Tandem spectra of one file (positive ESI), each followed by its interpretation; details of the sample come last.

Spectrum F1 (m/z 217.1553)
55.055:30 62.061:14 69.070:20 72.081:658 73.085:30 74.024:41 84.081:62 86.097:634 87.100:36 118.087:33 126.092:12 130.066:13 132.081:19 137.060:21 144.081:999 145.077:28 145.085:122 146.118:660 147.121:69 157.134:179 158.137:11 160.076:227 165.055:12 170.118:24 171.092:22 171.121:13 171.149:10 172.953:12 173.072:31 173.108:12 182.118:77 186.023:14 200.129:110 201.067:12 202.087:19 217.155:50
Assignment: Ion C10H21N2O3+, likely [M+H]+ of C10H20N2O3; structure open. Class: Carboxylic acids and derivatives. RT 2.0 min.
Ranked candidates for C10H20N2O3 [M+H]+: Valylvaline, CC(C)C(N)C(=O)NC(C(=O)O)C(C)C (0.17); not listed (0.83)
Peaks: 72.081 = C4H10N+ (loss of C6H11NO3); 74.024 = C2H4NO2+ (loss of C8H17NO); 84.081 = C5H10N+ (loss of C5H11NO3); 86.097 = C5H12N+ (loss of C5H9NO3); 146.118 = C7H16NO2+ (loss of C3H5NO); 157.134 = C8H17N2O+ (loss of C2H4O2); 182.118 = C10H16NO2+ (loss of H2O + NH3); 200.129 = C10H18NO3+ (loss of NH3); 217.155 = C10H21N2O3+ (precursor)

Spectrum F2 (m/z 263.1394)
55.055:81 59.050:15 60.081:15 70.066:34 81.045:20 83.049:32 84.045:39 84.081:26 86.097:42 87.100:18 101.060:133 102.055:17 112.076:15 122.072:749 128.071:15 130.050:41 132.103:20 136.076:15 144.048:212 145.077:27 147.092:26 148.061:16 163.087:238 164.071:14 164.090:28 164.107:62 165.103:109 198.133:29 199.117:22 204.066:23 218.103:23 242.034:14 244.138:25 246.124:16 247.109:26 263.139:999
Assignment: Ion formula probably C14H19N2O3+. Another ion of the same compound would help confirm this. RT 0.7 min.

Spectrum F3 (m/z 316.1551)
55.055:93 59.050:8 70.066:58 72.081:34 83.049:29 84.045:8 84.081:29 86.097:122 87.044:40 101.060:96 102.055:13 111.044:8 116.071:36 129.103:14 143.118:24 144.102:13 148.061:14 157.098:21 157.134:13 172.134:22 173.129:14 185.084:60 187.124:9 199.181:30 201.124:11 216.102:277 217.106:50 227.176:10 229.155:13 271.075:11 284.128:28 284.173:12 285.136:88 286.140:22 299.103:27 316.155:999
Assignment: Composition C18H22NO4+; not identified further. This scan alone may not settle the call. RT 1.5 min.
Peaks: 55.055 = C4H7+; 70.066 = C4H8N+; 72.081 = C4H10N+; 83.049 = C5H7O+; 84.081 = C5H10N+; 86.097 = C5H12N+; 87.044 = C4H7O2+; 101.060 = C5H9O2+; 102.055 = C4H8NO2+; 116.071 = C5H10NO2+; 144.102 = C7H14NO2+ (loss of C11H8O2); 148.061 = C5H10NO4+ (loss of C13H12); 185.084 = C12H11NO+•; 216.102 = C13H14NO2+ (loss of C5H8O2); 284.128 = C17H18NO3+ (loss of CH4O); 285.136 = C17H19NO3+•; 316.155 = C18H22NO4+ (precursor)

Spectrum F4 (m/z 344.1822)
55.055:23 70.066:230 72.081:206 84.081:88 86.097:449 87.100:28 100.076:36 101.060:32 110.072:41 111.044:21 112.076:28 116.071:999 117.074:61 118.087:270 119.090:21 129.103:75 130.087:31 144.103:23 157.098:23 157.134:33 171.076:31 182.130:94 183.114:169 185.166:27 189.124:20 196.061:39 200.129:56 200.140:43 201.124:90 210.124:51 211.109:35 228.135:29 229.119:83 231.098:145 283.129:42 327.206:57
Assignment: Tentatively Leu-Asp-Pro, CC(C)CC(N)C(=O)NC(CC(=O)O)C(=O)N1CCCC1C(=O)O or a related isomer (C15H25N3O6, [M+H]+). RT 0.8 min.
Ranked candidates for C15H25N3O6 [M+H]+: Leu-Asp-Pro, CC(C)CC(N)C(=O)NC(CC(=O)O)C(=O)N1CCCC1C(=O)O (0.17); Ile-Asp-Pro, CCC(C)C(N)C(=O)NC(CC(=O)O)C(=O)N1CCCC1C(=O)O (0.06); not listed (0.77)
Peaks: 70.066 = C4H8N+; 72.081 = C4H10N+; 84.081 = C5H10N+; 86.097 = C5H12N+; 110.072 = C5H8N3+; 116.071 = C5H10NO2+; 118.087 = C5H12NO2+; 129.103 = C6H13N2O+; 182.130 = C9H16N3O+ (loss of C6H10O5); 183.114 = C9H15N2O2+ (loss of C6H11NO4); 200.129 = C10H18NO3+ (loss of C5H8N2O3); 200.140 = C9H18N3O2+ (loss of C6H8O4); 201.124 = C9H17N2O3+ (loss of C6H9NO3); 210.124 = C10H16N3O2+ (loss of C5H10O4); 229.119 = C10H17N2O4+ (loss of C5H9NO2); 231.098 = C9H15N2O5+ (loss of C6H11NO); 283.129 = C13H19N2O5+ (loss of C2H7NO)

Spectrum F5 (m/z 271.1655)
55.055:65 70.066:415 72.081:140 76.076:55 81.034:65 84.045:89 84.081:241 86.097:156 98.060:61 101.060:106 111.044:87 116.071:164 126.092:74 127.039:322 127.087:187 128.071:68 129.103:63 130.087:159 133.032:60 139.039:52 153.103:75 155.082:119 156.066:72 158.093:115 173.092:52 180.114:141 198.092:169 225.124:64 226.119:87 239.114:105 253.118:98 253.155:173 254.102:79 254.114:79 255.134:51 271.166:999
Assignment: Ion formula probably C13H23N2O4+. Another ion of the same compound would help confirm this. RT 0.5 min.
Peaks: 55.055 = C4H7+; 70.066 = C4H8N+; 72.081 = C4H10N+ (loss of C9H13NO4); 76.076 = C3H10NO+ (loss of C10H13NO3); 81.034 = C5H5O+ (loss of C8H18N2O3); 84.045 = C4H6NO+ (loss of C9H17NO3); 84.081 = C5H10N+ (loss of C8H13NO4); 86.097 = C5H12N+ (loss of C8H11NO4); 98.060 = C5H8NO+ (loss of C8H15NO3); 101.060 = C5H9O2+ (loss of C8H14N2O2); 111.044 = C6H7O2+ (loss of C7H16N2O2); 116.071 = C5H10NO2+ (loss of C8H13NO2); 126.092 = C7H12NO+ (loss of C6H11NO3); 127.039 = C6H7O3+ (loss of C7H16N2O); 127.087 = C6H11N2O+ (loss of C7H12O3); 128.071 = C6H10NO2+ (loss of C7H13NO2); 129.103 = C6H13N2O+ (loss of C7H10O3); 130.087 = C6H12NO2+ (loss of C7H11NO2); 139.039 = C7H7O3+ (loss of C6H16N2O); 153.103 = C8H13N2O+ (loss of C5H10O3); 155.082 = C7H11N2O2+ (loss of C6H12O2); 156.066 = C7H10NO3+ (loss of C6H13NO); 173.092 = C7H13N2O3+ (loss of C6H10O); 225.124 = C11H17N2O3+ (loss of C2H6O); 253.155 = C13H21N2O3+ (loss of H2O); 255.134 = C12H19N2O4+ (loss of CH4); 271.166 = C13H23N2O4+ (precursor)

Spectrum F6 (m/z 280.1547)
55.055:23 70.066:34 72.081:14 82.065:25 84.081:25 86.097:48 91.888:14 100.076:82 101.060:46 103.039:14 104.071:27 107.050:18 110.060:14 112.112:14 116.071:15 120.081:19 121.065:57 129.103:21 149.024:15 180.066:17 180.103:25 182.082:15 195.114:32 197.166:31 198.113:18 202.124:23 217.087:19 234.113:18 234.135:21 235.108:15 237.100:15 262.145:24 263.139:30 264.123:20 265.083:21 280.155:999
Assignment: Ion formula probably C15H22NO4+. The call may need more than this one scan. RT 1.9 min.
Peaks: 55.055 = C4H7+; 70.066 = C4H8N+; 72.081 = C4H10N+; 82.065 = C5H8N+ (loss of C10H14O4); 84.081 = C5H10N+ (loss of C10H12O4); 86.097 = C5H12N+ (loss of C10H10O4); 100.076 = C5H10NO+ (loss of C10H12O3); 101.060 = C5H9O2+ (loss of C10H13NO2); 103.039 = C4H7O3+ (loss of C11H15NO); 104.071 = C4H10NO2+ (loss of C11H12O2); 107.050 = C7H7O+ (loss of C8H15NO3); 110.060 = C6H8NO+ (loss of C9H14O3); 112.112 = C7H14N+ (loss of C8H8O4); 116.071 = C5H10NO2+ (loss of C10H12O2); 120.081 = C8H10N+ (loss of C7H12O4); 121.065 = C8H9O+ (loss of C7H13NO3); 149.024 = C8H5O3+ (loss of C7H17NO); 180.066 = C9H10NO3+ (loss of C6H12O); 180.103 = C10H14NO2+ (loss of C5H8O2); 182.082 = C9H12NO3+ (loss of C6H10O); 198.113 = C10H16NO3+ (loss of C5H6O); 202.124 = C13H16NO+ (loss of C2H6O3); 217.087 = C13H13O3+ (loss of C2H9NO); 234.113 = C13H16NO3+ (loss of C2H6O); 237.100 = C12H15NO4+•; 262.145 = C15H20NO3+ (loss of H2O); 264.123 = C14H18NO4+ (loss of CH4); 280.155 = C15H22NO4+ (precursor)

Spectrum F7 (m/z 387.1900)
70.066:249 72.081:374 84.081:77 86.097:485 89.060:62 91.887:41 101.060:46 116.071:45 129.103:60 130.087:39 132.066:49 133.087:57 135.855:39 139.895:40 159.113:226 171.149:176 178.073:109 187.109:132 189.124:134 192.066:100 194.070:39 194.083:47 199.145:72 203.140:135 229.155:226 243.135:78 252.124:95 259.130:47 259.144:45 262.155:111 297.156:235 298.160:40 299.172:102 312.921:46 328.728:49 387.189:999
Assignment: By mass alone: 159.113 C7H15N2O2+, 133.087 C6H13O3+, 132.066 C5H10NO3+, 130.087 C6H12NO2+, 129.103 C6H13N2O+, 116.071 C5H10NO2+, 101.060 C5H9O2+, 89.060 C4H9O2+, 86.097 C5H12N+, 84.081 C5H10N+, 72.081 C4H10N+, 70.066 C4H8N+. Formula candidates: C19H28N2NaO5+, score 0.12. RT 1.6 min.

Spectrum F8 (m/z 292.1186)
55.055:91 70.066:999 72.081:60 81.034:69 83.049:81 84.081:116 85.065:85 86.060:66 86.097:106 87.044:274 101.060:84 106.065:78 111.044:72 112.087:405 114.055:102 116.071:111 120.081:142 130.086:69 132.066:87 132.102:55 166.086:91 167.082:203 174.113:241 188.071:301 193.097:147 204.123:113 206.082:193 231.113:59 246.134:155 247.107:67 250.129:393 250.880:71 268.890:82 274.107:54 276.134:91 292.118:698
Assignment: Ion formula probably C15H18NO5+. Another ion of the same compound would help confirm this. RT 0.9 min.
Peaks: 55.055 = C4H7+; 70.066 = C4H8N+; 72.081 = C4H10N+; 81.034 = C5H5O+; 83.049 = C5H7O+; 84.081 = C5H10N+; 85.065 = C5H9O+; 86.060 = C4H8NO+; 86.097 = C5H12N+; 87.044 = C4H7O2+; 101.060 = C5H9O2+ (loss of C10H9NO3); 106.065 = C7H8N+ (loss of C8H10O5); 111.044 = C6H7O2+ (loss of C9H11NO3); 114.055 = C5H8NO2+ (loss of C10H10O3); 116.071 = C5H10NO2+ (loss of C10H8O3); 120.081 = C8H10N+ (loss of C7H8O5); 130.086 = C6H12NO2+ (loss of C9H6O3); 132.066 = C5H10NO3+ (loss of C10H8O2); 166.086 = C9H12NO2+ (loss of C6H6O3); 188.071 = C11H10NO2+ (loss of C4H8O3); 206.082 = C11H12NO3+ (loss of C4H6O2); 292.118 = C15H18NO5+ (precursor)

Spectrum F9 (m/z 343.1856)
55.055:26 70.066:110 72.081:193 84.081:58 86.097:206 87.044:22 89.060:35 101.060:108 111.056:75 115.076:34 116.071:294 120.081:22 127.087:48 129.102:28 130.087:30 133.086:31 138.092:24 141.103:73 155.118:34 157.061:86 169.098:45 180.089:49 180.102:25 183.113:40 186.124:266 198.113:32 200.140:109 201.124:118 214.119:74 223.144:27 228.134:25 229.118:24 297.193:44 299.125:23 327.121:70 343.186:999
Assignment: By mass alone: 169.098 C8H13N2O2+, 157.061 C6H9N2O3+, 155.118 C8H15N2O+, 141.103 C7H13N2O+, 138.092 C8H12NO+, 133.086 C6H13O3+, 130.087 C6H12NO2+, 129.102 C6H13N2O+, 127.087 C6H11N2O+, 120.081 C8H10N+, 116.071 C5H10NO2+, 115.076 C6H11O2+, 111.056 C5H7N2O+, 101.060 C5H9O2+, 89.060 C4H9O2+, 87.044 C4H7O2+, 86.097 C5H12N+, 84.081 C5H10N+, 72.081 C4H10N+, 70.066 C4H8N+, 55.055 C4H7+. RT 2.1 min.

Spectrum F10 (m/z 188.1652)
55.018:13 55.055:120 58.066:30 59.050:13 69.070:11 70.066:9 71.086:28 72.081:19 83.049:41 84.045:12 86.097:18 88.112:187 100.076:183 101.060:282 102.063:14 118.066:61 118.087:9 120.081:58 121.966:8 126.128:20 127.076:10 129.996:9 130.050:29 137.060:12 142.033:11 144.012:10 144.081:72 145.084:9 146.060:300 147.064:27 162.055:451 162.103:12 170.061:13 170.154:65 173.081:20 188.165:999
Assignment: Ion C10H22NO2+, likely [M+H]+ of C10H21NO2; structure open. RT 1.5 min.

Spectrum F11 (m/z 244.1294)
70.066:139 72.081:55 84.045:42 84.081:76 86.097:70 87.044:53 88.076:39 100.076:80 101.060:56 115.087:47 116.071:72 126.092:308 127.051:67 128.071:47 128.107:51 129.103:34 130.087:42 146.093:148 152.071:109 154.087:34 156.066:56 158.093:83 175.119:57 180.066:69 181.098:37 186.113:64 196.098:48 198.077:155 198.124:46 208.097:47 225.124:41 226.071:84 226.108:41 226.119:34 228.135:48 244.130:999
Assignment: Ion C10H18N3O4+, likely [M+H]+ of C10H17N3O4; structure open. RT 0.5 min.
Peaks: 70.066 = C4H8N+ (loss of C6H10N2O4); 72.081 = C4H10N+ (loss of C6H8N2O4); 84.045 = C4H6NO+ (loss of C6H12N2O3); 84.081 = C5H10N+ (loss of C5H8N2O4); 86.097 = C5H12N+ (loss of C5H6N2O4); 87.044 = C4H7O2+ (loss of C6H11N3O2); 88.076 = C4H10NO+ (loss of C6H8N2O3); 100.076 = C5H10NO+ (loss of C5H8N2O3); 101.060 = C5H9O2+ (loss of C5H9N3O2); 115.087 = C5H11N2O+ (loss of C5H7NO3); 116.071 = C5H10NO2+ (loss of C5H8N2O2); 126.092 = C7H12NO+ (loss of C3H6N2O3); 127.051 = C5H7N2O2+ (loss of C5H11NO2); 128.071 = C6H10NO2+ (loss of C4H8N2O2); 128.107 = C7H14NO+ (loss of C3H4N2O3); 129.103 = C6H13N2O+ (loss of C4H5NO3); 130.087 = C6H12NO2+ (loss of C4H6N2O2); 146.093 = C5H12N3O2+ (loss of C5H6O2); 152.071 = C8H10NO2+ (loss of C2H8N2O2); 154.087 = C8H12NO2+ (loss of C2H6N2O2); 156.066 = C7H10NO3+ (loss of C3H8N2O); 158.093 = C6H12N3O2+ (loss of C4H6O2); 180.066 = C9H10NO3+ (loss of CH8N2O); 181.098 = C9H13N2O2+ (loss of CH5NO2); 186.113 = C9H16NO3+ (loss of CH2N2O); 198.077 = C9H12NO4+ (loss of CH6N2); 198.124 = C9H16N3O2+ (loss of CH2O2); 226.119 = C10H16N3O3+ (loss of H2O); 244.130 = C10H18N3O4+ (precursor)

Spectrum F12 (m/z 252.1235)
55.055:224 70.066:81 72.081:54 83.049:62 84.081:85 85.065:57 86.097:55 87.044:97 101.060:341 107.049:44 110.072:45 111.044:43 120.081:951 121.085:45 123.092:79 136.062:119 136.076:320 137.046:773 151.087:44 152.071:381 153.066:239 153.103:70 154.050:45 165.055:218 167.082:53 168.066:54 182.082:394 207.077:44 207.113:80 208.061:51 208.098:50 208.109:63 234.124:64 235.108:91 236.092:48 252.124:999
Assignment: Ion C13H18NO4+, likely [M+H]+ of C13H17NO4; structure open. RT 0.4 min.
Peaks: 55.055 = C4H7+ (loss of C9H11NO4); 70.066 = C4H8N+ (loss of C9H10O4); 72.081 = C4H10N+ (loss of C9H8O4); 83.049 = C5H7O+ (loss of C8H11NO3); 84.081 = C5H10N+ (loss of C8H8O4); 85.065 = C5H9O+ (loss of C8H9NO3); 86.097 = C5H12N+ (loss of C8H6O4); 87.044 = C4H7O2+ (loss of C9H11NO2); 101.060 = C5H9O2+ (loss of C8H9NO2); 107.049 = C7H7O+ (loss of C6H11NO3); 111.044 = C6H7O2+ (loss of C7H11NO2); 120.081 = C8H10N+ (loss of C5H8O4); 136.076 = C8H10NO+ (loss of C5H8O3); 152.071 = C8H10NO2+ (loss of C5H8O2); 154.050 = C7H8NO3+ (loss of C6H10O); 165.055 = C9H9O3+ (loss of C4H9NO); 168.066 = C8H10NO3+ (loss of C5H8O); 182.082 = C9H12NO3+ (loss of C4H6O); 208.061 = C10H10NO4+ (loss of C3H8); 208.098 = C11H14NO3+ (loss of C2H4O); 236.092 = C12H14NO4+ (loss of CH4); 252.124 = C13H18NO4+ (precursor)

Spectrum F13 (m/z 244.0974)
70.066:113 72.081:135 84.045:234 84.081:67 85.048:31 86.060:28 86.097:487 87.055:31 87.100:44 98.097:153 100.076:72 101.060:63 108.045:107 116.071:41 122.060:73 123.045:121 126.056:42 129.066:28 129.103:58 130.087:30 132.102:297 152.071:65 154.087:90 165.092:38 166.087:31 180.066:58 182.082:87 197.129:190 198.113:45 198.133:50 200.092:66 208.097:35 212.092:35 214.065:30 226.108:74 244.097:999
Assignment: Ion formula probably C9H17NNaO5+. The selected precursor is its M+2 isotope peak. RT 0.7 min.

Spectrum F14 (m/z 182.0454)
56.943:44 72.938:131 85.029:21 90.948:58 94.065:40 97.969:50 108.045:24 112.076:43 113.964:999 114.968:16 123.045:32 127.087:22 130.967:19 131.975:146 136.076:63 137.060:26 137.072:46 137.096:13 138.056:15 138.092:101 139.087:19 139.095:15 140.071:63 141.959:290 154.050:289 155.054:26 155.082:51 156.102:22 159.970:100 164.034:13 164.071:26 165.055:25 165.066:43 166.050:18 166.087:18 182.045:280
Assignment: Ion formula probably C8H8NO4+. Much of the strong signal is not assigned to this ion. RT 0.8 min.

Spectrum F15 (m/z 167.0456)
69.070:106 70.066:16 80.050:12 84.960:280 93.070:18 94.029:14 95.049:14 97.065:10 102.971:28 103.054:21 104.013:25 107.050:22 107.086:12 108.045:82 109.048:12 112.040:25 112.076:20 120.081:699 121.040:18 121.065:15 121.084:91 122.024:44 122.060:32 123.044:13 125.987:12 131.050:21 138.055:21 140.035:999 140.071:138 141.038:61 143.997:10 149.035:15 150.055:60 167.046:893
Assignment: Ion C7H7N2O3+, likely [M+H]+ of C7H6N2O3; structure open. RT 0.7 min.

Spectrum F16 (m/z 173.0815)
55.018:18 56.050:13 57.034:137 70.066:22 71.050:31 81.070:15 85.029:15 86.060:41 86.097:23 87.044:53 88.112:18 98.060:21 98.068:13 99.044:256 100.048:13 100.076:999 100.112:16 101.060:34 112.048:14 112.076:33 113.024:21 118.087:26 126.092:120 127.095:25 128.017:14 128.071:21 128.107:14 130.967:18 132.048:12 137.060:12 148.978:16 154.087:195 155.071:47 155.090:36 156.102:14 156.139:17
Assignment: Ion C8H13O4+, likely [M+H]+ of C8H12O4; structure open. Much of the strong signal is not assigned to this ion. RT 0.9 min.

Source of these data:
Sample origin: Homo sapiens
MS platform: Q Exactive
This injection: treatment: vegan diet; material: feces; material form: lyophilized; method: Q Exactive, C18 reverse phase, positive mode; extract: methanol-water (1:1)
Project: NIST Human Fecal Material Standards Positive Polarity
